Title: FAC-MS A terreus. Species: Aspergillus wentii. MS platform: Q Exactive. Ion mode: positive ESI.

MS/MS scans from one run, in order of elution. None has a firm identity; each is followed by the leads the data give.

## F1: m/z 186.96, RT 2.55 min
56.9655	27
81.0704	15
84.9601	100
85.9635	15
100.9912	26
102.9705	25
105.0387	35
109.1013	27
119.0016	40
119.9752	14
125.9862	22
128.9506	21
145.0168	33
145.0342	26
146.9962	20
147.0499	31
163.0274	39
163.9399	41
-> Reads as inorganic or metal-containing ion. A better scan would help confirm this.

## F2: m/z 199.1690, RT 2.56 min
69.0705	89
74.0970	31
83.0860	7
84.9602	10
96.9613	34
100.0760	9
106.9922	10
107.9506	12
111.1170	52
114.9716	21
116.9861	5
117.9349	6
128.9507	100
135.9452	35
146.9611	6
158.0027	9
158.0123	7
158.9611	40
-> Fragments with one fitting formula: 111.1170 C8H15+. Formula: undetermined. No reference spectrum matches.

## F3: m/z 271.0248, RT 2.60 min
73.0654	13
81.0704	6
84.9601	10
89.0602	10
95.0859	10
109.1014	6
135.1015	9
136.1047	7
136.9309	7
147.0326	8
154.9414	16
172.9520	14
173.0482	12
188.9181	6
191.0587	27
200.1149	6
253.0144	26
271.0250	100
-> Formula: undetermined. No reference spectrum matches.

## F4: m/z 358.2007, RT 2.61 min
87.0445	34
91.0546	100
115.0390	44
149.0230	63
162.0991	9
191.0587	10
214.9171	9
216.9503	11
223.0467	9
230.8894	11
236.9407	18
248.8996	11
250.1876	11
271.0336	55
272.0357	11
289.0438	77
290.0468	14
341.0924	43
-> Fragments with one fitting formula: 115.0390 C5H7O3+, 91.0546 C7H7+. Formula: undetermined. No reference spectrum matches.

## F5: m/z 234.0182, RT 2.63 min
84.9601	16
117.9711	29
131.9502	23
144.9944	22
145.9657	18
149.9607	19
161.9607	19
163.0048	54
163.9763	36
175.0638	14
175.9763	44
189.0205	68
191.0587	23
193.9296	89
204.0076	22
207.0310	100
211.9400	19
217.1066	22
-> Probably not a sample metabolite as such: iron adduct ion, FeC5H12N3O4+.

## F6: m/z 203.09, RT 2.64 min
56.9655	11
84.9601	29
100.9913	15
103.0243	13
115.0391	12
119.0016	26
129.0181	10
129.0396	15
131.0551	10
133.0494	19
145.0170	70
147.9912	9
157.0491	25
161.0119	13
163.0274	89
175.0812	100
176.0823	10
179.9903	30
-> Fragments with one fitting formula: 157.0491 C7H9O4+, 133.0494 C5H9O4+, 129.0181 C5H5O4+, 115.0391 C5H7O3+. Formula: undetermined. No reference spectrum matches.

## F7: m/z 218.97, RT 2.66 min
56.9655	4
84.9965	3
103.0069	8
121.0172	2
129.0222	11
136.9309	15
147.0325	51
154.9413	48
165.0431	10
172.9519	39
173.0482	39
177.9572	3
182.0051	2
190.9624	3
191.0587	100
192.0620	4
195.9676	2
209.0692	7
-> Reads as inorganic or metal-containing ion. A better scan would help confirm this.

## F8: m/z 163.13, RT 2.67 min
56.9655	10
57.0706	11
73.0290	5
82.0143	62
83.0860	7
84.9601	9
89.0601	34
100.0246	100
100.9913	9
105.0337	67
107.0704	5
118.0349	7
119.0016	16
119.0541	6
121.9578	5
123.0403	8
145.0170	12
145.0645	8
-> Fragments with one fitting formula: 89.0601 C4H9O2+. Formula: undetermined. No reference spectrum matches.

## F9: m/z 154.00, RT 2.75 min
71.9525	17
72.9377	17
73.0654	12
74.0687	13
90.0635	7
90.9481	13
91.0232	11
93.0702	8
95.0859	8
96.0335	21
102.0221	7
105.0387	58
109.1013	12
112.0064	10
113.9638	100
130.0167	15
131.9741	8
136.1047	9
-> Formula: undetermined. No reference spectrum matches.

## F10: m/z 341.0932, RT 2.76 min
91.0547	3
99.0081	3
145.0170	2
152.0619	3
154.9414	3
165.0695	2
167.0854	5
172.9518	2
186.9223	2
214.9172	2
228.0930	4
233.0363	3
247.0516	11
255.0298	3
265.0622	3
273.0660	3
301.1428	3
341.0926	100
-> Reads as metal adduct ion.

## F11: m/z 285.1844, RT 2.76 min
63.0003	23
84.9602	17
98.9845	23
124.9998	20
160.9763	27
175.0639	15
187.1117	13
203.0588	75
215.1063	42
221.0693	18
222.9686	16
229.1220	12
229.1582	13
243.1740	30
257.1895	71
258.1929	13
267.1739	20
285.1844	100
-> Formula: undetermined. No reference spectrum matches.

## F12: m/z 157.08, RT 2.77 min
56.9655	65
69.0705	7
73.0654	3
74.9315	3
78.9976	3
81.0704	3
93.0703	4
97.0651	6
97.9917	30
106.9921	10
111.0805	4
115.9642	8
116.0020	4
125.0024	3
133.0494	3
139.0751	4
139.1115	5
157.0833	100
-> Fragments with one fitting formula: 93.0703 C7H9+. Formula: undetermined. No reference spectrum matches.

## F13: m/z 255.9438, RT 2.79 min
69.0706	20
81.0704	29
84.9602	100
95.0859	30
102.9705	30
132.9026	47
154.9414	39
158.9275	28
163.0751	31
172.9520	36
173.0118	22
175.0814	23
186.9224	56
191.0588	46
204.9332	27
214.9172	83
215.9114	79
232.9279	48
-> Reads as inorganic or metal-containing ion.

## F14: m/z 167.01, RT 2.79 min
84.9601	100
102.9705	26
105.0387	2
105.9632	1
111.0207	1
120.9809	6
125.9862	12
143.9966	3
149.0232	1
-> Probably not a sample metabolite as such: calcium adduct ion, CaC3H8N2O2Na+.

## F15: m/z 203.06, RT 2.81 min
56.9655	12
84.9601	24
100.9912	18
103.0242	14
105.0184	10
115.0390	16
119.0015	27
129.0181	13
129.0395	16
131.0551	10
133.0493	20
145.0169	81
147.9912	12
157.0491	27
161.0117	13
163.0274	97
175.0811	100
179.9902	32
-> Formula: undetermined. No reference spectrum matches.

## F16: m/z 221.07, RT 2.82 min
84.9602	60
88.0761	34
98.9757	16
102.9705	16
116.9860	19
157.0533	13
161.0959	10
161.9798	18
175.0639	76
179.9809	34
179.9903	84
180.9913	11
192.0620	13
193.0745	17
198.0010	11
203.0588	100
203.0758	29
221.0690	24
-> Formula: undetermined. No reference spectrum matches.

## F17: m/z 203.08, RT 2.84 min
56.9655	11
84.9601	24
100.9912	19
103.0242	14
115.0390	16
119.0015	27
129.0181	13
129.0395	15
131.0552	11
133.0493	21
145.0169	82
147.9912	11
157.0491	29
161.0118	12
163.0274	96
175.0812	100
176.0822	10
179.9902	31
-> Fragments with one fitting formula: 157.0491 C7H9O4+, 133.0493 C5H9O4+, 129.0181 C5H5O4+. Formula: undetermined. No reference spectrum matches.

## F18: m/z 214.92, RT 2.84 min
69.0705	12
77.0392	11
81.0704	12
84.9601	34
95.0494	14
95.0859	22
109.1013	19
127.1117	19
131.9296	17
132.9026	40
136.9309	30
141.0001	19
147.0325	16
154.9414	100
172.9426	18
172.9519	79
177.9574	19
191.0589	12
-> Formula: undetermined. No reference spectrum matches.

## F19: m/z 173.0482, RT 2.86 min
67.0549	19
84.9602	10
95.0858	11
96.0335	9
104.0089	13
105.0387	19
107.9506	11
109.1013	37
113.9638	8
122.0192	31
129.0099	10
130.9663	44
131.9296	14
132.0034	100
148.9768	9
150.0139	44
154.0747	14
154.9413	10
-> Formula: undetermined. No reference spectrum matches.

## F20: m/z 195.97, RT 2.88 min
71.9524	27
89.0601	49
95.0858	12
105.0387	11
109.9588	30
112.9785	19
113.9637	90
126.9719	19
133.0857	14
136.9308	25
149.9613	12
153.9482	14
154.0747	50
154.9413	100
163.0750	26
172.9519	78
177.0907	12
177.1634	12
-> Probably not a sample metabolite as such: iron adduct ion, FeC6H6NO3+. A better scan would help confirm this.

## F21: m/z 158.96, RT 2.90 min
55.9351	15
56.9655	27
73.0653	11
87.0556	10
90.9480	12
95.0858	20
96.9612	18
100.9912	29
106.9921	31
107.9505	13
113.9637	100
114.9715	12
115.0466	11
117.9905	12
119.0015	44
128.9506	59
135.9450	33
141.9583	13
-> Formula: undetermined. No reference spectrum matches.

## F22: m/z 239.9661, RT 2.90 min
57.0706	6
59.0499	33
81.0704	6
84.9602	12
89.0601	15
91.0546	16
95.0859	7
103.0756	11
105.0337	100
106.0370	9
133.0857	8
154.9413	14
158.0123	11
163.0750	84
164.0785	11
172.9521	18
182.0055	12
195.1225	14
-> Formula: undetermined. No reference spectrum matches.

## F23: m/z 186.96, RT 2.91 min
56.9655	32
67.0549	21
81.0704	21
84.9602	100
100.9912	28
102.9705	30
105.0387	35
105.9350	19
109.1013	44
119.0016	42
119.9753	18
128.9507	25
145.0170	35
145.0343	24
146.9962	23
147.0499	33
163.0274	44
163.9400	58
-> Reads as inorganic or metal-containing ion. A better scan would help confirm this.

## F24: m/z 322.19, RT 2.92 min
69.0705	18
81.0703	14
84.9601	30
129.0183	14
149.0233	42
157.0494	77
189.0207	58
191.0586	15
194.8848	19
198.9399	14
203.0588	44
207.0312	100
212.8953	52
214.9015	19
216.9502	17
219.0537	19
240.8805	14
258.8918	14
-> Formula: undetermined. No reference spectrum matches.

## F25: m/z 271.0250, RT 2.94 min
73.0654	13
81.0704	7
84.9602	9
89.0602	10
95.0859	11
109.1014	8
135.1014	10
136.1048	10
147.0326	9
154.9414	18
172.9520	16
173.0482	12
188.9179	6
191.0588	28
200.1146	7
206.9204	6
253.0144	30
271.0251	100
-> Formula: undetermined. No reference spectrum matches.
